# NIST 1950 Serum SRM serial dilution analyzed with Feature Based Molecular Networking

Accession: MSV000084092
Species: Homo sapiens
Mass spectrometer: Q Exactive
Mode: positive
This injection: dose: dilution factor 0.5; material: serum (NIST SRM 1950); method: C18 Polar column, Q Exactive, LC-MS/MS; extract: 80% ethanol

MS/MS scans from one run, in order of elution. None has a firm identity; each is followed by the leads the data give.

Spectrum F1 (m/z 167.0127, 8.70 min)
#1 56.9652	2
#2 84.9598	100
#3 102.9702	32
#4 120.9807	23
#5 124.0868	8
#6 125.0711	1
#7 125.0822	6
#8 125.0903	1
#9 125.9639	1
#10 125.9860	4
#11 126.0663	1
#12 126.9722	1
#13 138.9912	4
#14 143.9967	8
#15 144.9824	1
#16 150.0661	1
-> Reads as inorganic or metal-containing ion.

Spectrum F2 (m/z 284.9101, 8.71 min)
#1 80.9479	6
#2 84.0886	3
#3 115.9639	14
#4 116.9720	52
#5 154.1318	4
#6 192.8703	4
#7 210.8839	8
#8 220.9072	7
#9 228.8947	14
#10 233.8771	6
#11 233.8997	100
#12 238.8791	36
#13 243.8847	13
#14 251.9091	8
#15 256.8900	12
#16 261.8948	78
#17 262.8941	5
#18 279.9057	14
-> Reads as inorganic or metal-containing ion.

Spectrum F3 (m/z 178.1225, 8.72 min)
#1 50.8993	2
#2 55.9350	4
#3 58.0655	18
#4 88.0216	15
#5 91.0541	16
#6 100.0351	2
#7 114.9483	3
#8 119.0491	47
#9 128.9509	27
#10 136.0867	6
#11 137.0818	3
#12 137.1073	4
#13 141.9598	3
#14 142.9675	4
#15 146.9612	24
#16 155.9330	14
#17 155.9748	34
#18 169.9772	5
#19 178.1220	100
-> The ion is C11H16NO+.

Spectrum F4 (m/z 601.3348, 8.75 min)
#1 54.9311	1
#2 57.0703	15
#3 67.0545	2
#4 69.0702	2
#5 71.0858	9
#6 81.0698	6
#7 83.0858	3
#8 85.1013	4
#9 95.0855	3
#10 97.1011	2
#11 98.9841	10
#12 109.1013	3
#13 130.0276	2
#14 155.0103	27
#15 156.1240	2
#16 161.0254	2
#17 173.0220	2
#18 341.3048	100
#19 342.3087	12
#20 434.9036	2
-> Probably LPI 18:0, C27H53O12P, as [M+H]+.
Peak formulas, by exact mass: 57.0703: C4H9+; 71.0858: C5H11+; 81.0698: C6H9+; 85.1013: C6H13+; 98.9841: H4O4P+; 155.0103: C3H8O5P+; 341.3048: C21H41O3+

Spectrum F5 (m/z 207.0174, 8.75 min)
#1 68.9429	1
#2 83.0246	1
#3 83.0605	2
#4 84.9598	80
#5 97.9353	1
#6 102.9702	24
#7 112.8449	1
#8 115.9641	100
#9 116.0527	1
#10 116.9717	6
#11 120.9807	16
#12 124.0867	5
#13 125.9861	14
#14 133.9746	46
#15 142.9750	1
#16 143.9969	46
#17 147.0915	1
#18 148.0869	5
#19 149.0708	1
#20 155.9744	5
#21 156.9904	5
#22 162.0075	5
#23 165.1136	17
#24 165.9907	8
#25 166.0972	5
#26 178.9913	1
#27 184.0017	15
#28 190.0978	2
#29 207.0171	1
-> Reads as inorganic or metal-containing ion. This scan alone may not settle the call.

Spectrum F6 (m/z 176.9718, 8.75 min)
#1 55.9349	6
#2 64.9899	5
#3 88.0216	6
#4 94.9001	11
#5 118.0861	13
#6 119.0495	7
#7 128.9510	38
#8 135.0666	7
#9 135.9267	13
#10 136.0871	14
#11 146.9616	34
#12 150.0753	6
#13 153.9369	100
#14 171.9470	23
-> Reads as inorganic or metal-containing ion.

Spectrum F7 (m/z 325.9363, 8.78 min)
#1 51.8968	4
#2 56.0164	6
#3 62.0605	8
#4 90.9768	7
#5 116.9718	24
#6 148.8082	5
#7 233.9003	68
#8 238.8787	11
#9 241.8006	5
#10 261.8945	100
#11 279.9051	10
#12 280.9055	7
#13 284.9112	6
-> Reads as inorganic or metal-containing ion.

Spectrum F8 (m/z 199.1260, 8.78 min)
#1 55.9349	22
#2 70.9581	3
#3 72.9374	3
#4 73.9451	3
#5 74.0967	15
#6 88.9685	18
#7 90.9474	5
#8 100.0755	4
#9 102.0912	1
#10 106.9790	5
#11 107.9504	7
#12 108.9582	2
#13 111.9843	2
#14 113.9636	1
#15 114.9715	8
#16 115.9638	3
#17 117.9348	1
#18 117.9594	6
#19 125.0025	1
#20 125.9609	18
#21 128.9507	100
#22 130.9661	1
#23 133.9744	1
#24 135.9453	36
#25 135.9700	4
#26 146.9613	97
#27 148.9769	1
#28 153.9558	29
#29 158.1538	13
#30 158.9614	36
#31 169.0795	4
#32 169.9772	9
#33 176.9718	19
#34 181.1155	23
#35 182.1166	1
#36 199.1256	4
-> Neutral losses: H2O to 181.1155.

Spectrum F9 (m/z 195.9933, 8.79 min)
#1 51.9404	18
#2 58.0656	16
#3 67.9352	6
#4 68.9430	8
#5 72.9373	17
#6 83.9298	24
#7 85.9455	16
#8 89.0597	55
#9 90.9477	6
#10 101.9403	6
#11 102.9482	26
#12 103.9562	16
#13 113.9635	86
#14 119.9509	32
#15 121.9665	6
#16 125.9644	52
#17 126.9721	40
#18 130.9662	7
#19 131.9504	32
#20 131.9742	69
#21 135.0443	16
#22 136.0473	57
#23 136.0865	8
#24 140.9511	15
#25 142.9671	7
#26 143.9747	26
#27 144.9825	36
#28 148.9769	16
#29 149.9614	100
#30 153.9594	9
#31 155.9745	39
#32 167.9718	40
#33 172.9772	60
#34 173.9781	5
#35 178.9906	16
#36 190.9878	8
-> Reads as inorganic or metal-containing ion.

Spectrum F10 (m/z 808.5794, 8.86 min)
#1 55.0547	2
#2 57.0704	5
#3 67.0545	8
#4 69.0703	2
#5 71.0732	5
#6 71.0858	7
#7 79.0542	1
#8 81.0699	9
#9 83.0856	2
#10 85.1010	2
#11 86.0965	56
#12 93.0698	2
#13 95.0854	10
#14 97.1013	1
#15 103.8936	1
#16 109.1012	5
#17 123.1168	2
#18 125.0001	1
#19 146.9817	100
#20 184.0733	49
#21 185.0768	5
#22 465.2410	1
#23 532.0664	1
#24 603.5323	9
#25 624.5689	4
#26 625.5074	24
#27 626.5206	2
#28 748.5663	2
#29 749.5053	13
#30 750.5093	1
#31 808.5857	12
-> Ion C44H84NNaO8P+, likely [M+Na]+ of C44H84NO8P; structure open. Likely class: Glycerophospholipids.
Peak formulas, by exact mass: 57.0704: C4H9+; 67.0545: C5H7+; 71.0858: C5H11+; 81.0699: C6H9+; 86.0965: C5H12N+; 95.0854: C7H11+; 109.1012: C8H13+; 146.9817: C2H5NaO4P+; 808.5857: precursor

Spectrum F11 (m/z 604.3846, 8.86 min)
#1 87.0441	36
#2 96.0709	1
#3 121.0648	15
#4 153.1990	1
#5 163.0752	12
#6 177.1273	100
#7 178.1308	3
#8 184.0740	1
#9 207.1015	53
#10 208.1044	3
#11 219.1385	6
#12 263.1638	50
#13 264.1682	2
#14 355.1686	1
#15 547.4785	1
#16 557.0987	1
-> [M+NH4]+ of C34H50O8, probably Cc1cc(CCC(=O)OCCOCCOCCOC(=O)CCc2cc(C)c(O)c(C(C)(C)C)c2)cc(C(C)(C)C)c1O. Likely class: Benzene and substituted derivatives.
Peak formulas, by exact mass: 87.0441: C4H7O2+; 121.0648: C8H9O+; 163.0752: C10H11O2+; 177.1273: C12H17O+; 207.1015: C12H15O3+; 219.1385: C14H19O2+; 263.1638: C16H23O3+
Ranked candidates for C34H50O8 [M+NH4]+: Cc1cc(CCC(=O)OCCOCCOCCOC(=O)CCc2cc(C)c(O)c(C(C)(C)C)c2)cc(C(C)(C)C)c1O: 0.85; not listed: 0.15

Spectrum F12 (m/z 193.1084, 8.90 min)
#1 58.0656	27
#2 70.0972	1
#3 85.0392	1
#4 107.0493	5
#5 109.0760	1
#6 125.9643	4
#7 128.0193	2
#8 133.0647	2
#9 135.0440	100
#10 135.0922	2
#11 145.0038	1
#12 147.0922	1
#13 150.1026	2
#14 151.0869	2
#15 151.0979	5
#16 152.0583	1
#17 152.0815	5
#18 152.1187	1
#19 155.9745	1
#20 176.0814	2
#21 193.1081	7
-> Tentative composition C9H13N4O+. The call may need more than this one scan.

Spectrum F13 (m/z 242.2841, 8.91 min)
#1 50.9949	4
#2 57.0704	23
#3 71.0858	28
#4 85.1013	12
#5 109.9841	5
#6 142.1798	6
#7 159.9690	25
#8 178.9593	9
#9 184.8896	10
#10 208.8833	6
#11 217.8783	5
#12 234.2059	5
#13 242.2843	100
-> The ion is C16H36N+.

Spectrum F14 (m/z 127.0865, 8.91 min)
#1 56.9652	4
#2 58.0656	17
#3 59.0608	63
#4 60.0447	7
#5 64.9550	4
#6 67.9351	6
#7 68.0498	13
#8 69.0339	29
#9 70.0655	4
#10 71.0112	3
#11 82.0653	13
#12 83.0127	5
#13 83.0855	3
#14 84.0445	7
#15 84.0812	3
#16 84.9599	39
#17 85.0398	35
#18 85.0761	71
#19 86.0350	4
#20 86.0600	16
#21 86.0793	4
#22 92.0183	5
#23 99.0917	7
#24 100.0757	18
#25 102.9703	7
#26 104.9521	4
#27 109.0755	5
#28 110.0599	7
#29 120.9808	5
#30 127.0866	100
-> Tentatively 2,4-dimethyl-4,5-dihydro-1H-pyrimidin-6-one, CC1=NC(C)CC(=O)N1 (C6H10N2O, [M+H]+).
Peak formulas, by exact mass: 58.0656: C3H8N+ (C3H3NO lost); 59.0608: C2H7N2+ (C4H4O lost); 60.0447: C2H6NO+ (C4H5N lost); 68.0498: C4H6N+ (C2H5NO lost); 69.0339: C4H5O+ (C2H6N2 lost); 70.0655: C4H8N+ (C2H3NO lost); 82.0653: C5H8N+ (CH3NO lost); 84.0445: C4H6NO+ (C2H5N lost); 84.0812: C5H10N+ (HNCO lost); 85.0398: C3H5N2O+ (C3H6 lost); 85.0761: C4H9N2+ (C2H2O lost); 86.0600: C4H8NO+ (C2H3N lost); 99.0917: C5H11N2+ (CO lost); 100.0757: C5H10NO+ (HCN lost); 109.0755: C6H9N2+ (H2O lost); 110.0599: C6H8NO+ (NH3 lost); 127.0866: precursor
Ranked candidates for C6H10N2O [M+H]+: 2,4-dimethyl-4,5-dihydro-1H-pyrimidin-6-one, CC1=NC(C)CC(=O)N1: 0.62; 2-methyl-1,4,5,6-tetrahydro-1,3-diazepin-7-one, CC1=NCCCC(=O)N1: 0.04; not listed: 0.34

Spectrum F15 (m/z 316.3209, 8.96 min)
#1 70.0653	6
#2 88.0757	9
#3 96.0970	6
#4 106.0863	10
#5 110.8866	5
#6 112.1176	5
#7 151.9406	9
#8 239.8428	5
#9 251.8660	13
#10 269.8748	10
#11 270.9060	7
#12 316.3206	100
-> Tentative composition C19H42NO2+.

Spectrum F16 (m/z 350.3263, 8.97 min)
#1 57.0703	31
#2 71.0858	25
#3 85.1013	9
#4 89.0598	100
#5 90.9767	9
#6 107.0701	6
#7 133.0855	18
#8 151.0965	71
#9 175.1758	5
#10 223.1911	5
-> [M+NH4]+ of C19H40O4; a weak lead is 2-[2-(2-tridecoxyethoxy)ethoxy]ethanol, CCCCCCCCCCCCCOCCOCCOCCO or something close to it. Likely class: Organooxygen compounds.
Peak formulas, by exact mass: 57.0703: C4H9+; 71.0858: C5H11+; 85.1013: C6H13+; 107.0701: C4H11O3+; 151.0965: C6H15O4+ (C13H29N lost)
Ranked candidates for C19H40O4 [M+NH4]+: 2-[2-(2-tridecoxyethoxy)ethoxy]ethanol, CCCCCCCCCCCCCOCCOCCOCCO: 0.58; 2-[2-[2-(11-methyldodecoxy)ethoxy]ethoxy]ethanol, CC(C)CCCCCCCCCCOCCOCCOCCO: 0.07; not listed: 0.35
